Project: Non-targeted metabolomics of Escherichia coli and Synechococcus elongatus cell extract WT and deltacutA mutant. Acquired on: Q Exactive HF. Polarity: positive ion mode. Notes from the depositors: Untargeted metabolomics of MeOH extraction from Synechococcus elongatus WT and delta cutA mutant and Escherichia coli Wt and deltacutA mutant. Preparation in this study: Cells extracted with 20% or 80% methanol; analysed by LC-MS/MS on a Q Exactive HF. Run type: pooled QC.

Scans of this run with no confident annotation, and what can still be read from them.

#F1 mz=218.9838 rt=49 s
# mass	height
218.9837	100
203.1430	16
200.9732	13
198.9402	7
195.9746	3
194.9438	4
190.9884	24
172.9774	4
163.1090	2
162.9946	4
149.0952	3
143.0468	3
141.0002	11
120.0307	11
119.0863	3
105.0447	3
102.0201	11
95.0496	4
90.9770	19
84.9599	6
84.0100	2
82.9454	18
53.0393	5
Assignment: Likely inorganic or metal-containing ion. This scan alone may not settle the call.

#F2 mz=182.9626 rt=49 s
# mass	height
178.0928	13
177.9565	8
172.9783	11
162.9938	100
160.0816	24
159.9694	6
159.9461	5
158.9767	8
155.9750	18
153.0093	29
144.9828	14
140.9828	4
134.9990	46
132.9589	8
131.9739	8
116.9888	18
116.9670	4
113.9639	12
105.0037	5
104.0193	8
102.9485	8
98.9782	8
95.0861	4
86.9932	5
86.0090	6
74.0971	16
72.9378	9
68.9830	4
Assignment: Likely inorganic or metal-containing ion.

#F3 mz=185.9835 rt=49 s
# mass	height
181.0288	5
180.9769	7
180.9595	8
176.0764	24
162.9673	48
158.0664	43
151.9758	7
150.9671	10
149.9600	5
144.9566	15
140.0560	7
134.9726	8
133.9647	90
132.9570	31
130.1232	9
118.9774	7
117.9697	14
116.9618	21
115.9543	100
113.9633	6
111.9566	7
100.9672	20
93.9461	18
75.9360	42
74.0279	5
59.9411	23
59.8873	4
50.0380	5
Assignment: Likely inorganic or metal-containing ion.

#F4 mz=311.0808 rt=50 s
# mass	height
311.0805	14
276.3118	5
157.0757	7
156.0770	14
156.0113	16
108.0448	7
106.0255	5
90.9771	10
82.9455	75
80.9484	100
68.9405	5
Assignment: The ion is C12H15N4O4S+. This scan alone may not settle the call. Much of the strong signal is not assigned to this ion.

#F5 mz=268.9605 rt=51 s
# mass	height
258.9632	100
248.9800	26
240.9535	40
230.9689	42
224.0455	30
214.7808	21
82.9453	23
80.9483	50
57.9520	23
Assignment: Likely inorganic or metal-containing ion.

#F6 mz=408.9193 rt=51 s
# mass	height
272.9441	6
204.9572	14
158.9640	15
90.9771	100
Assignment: Likely inorganic or metal-containing ion.

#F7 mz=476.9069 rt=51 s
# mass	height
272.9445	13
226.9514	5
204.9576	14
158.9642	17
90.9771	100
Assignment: Likely inorganic or metal-containing ion.

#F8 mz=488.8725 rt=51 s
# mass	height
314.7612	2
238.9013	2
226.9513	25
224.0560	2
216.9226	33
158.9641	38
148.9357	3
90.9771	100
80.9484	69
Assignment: Likely inorganic or metal-containing ion.
